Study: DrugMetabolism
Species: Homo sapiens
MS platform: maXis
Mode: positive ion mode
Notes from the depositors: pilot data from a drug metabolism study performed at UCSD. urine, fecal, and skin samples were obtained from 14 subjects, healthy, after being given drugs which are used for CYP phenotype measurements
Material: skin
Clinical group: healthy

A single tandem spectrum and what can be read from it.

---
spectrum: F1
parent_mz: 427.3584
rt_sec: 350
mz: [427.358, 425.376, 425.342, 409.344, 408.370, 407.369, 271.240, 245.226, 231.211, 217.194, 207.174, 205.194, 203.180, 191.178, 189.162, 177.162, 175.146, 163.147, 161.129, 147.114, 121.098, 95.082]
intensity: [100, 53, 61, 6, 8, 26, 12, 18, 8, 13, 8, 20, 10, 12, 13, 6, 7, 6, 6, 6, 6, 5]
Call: Ion formula probably C29H47O2+.
